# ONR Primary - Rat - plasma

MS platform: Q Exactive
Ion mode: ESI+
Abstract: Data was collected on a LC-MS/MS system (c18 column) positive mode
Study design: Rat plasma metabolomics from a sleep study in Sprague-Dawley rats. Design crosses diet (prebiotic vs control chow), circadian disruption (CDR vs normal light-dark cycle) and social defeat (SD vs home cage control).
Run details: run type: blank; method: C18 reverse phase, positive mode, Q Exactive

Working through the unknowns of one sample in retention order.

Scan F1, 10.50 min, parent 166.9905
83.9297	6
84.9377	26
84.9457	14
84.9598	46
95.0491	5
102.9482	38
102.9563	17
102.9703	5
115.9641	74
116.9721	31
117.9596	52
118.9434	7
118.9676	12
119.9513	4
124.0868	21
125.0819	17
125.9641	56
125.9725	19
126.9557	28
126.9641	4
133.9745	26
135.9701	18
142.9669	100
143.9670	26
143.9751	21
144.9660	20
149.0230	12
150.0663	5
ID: Likely inorganic or metal-containing ion. Confidence 0.80.

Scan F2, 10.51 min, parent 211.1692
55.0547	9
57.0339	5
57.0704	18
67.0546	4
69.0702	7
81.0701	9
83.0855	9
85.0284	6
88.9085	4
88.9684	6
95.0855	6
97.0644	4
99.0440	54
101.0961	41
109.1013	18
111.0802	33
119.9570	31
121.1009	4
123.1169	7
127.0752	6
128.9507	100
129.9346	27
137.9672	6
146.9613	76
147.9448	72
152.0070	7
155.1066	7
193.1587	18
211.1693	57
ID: The ion is C13H23O2+. This scan alone may not settle the call. Some main peaks are unassigned, so the spectrum may be mixed.

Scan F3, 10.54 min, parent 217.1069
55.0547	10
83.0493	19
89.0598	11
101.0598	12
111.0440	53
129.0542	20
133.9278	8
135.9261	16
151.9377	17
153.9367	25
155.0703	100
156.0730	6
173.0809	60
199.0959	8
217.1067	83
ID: Tentative composition C10H17O5+. Confidence 0.73.
Assigned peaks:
- 55.0547: C4H7+
- 83.0493: C5H7O+
- 89.0598: C4H9O2+
- 101.0598: C5H9O2+
- 111.0440: C6H7O2+
- 129.0542: C6H9O3+ loss of C4H8O2
- 155.0703: C8H11O3+ loss of C2H6O2
- 173.0809: C8H13O4+ loss of C2H4O
- 199.0959: C10H15O4+ loss of H2O
- 217.1067: C10H17O5+ precursor

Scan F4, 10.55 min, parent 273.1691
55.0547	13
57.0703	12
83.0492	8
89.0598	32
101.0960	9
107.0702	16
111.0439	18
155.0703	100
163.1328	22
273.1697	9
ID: Tentative composition C14H25O5+. Confidence 0.83.
Assigned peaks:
- 55.0547: C4H7+
- 57.0703: C4H9+
- 83.0492: C5H7O+
- 89.0598: C4H9O2+
- 101.0960: C6H13O+
- 107.0702: C4H11O3+
- 111.0439: C6H7O2+
- 155.0703: C8H11O3+
- 163.1328: C8H19O3+
- 273.1697: C14H25O5+ precursor
Structure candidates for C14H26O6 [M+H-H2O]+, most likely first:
- 6-[2-(2-butoxyethoxy)ethoxy]-6-oxohexanoic acid, CCCCOCCOCCOC(=O)CCCCC(=O)O 14%
- other 86%

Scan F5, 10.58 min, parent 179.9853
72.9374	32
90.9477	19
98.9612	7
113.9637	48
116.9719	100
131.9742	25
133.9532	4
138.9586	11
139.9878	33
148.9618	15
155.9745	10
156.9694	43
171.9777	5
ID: Probably not a sample metabolite as such: iron adduct ion, FeC5H6N3O+. Confidence 0.97.

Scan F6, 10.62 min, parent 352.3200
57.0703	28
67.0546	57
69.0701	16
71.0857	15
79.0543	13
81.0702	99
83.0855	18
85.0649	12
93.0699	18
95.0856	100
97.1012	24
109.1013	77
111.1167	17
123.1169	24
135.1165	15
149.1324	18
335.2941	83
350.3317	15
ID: Likely formula C22H38O2 ([M+NH4]+, ion C22H42NO2+). Confidence 0.90.
Assigned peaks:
- 57.0703: C4H9+
- 67.0546: C5H7+
- 69.0701: C5H9+
- 71.0857: C5H11+
- 79.0543: C6H7+
- 81.0702: C6H9+
- 83.0855: C6H11+
- 85.0649: C5H9O+
- 93.0699: C7H9+
- 95.0856: C7H11+
- 97.1012: C7H13+
- 109.1013: C8H13+
- 111.1167: C8H15+
- 123.1169: C9H15+
- 135.1165: C10H15+
- 149.1324: C11H17+
- 335.2941: C22H39O2+ loss of NH3

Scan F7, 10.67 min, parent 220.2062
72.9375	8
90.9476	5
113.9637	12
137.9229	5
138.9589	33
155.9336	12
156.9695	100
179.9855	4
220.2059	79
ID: Likely inorganic or metal-containing ion. Confidence 0.80.

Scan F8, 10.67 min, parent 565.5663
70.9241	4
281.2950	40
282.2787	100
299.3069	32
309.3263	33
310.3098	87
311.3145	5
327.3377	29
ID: Tentatively N-[2-(hexadecanoylamino)ethyl]octadecanamide, CCCCCCCCCCCCCCCCCC(=O)NCCNC(=O)CCCCCCCCCCCCCCC or a related isomer (C36H72N2O2, [M+H]+). Confidence 0.52.
Assigned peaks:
- 281.2950: C18H37N2+
- 282.2787: C18H36NO+
- 299.3069: C18H39N2O+
- 309.3263: C20H41N2+
- 310.3098: C20H40NO+
- 327.3377: C20H43N2O+
Structure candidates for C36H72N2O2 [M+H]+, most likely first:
- N-[2-(hexadecanoylamino)ethyl]octadecanamide, CCCCCCCCCCCCCCCCCC(=O)NCCNC(=O)CCCCCCCCCCCCCCC 43%
- other 57%

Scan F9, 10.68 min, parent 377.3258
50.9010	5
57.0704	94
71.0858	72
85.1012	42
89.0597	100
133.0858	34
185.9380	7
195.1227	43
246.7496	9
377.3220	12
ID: Tentatively 2-[2-[2-(2-tridecoxyethoxy)ethoxy]ethoxy]ethanol, CCCCCCCCCCCCCOCCOCCOCCOCCO or a related isomer (C21H44O5, [M+H]+). Confidence 0.52.
Assigned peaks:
- 57.0704: C4H9+
- 71.0858: C5H11+
- 85.1012: C6H13+
- 195.1227: C8H19O5+
- 377.3220: C21H45O5+ precursor
Structure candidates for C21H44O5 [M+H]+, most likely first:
- 2-[2-[2-(2-tridecoxyethoxy)ethoxy]ethoxy]ethanol, CCCCCCCCCCCCCOCCOCCOCCOCCO 35%
- other 65%

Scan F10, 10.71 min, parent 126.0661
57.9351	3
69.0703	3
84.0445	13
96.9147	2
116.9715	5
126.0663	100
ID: [M+H]+ of C5H7N3O, probably 2-amino-4-hydroxy-6-methylpyrimidine, Cc1cc(O)nc(N)n1.

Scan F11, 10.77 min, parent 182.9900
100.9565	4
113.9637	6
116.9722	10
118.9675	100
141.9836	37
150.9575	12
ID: Likely inorganic or metal-containing ion. Confidence 0.80.

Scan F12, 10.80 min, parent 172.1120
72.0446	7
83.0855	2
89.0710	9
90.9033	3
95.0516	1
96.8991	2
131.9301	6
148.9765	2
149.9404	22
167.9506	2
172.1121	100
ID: No formula scored well. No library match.

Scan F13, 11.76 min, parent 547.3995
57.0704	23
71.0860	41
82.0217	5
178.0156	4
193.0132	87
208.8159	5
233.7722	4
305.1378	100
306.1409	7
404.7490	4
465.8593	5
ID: Likely formula C33H54O6 ([M+H]+, ion C33H55O6+). Likely class: Benzene and substituted derivatives. Confidence 0.99.
Assigned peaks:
- 57.0704: C4H9+
- 71.0860: C5H11+
- 193.0132: C9H5O5+
- 305.1378: C17H21O5+
Structure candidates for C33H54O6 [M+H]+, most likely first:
- Tris(2-ethylhexyl)trimellitate, CCCCC(CC)COC(=O)c1ccc(C(=O)OCC(CC)CCCC)c(C(=O)OCC(CC)CCCC)c1 30%
- tris(6-methylheptyl) benzene-1,2,4-tricarboxylate, CC(C)CCCCCOC(=O)c1ccc(C(=O)OCCCCCC(C)C)c(C(=O)OCCCCCC(C)C)c1 12%
- trioctyl benzene-1,2,4-tricarboxylate, CCCCCCCCOC(=O)c1ccc(C(=O)OCCCCCCCC)c(C(=O)OCCCCCCCC)c1 11%
- tris(2-ethylhexyl) benzene-1,2,3-tricarboxylate, CCCCC(CC)COC(=O)c1cccc(C(=O)OCC(CC)CCCC)c1C(=O)OCC(CC)CCCC 4%
- tris(6-methylheptyl) benzene-1,2,3-tricarboxylate, CC(C)CCCCCOC(=O)c1cccc(C(=O)OCCCCCC(C)C)c1C(=O)OCCCCCC(C)C 4%
- other 39%

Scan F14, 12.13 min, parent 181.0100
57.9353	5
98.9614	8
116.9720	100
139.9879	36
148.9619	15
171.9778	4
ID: Likely inorganic or metal-containing ion. Confidence 0.80.

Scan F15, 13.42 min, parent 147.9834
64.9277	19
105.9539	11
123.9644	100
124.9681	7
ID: Likely inorganic or metal-containing ion. Confidence 0.80.
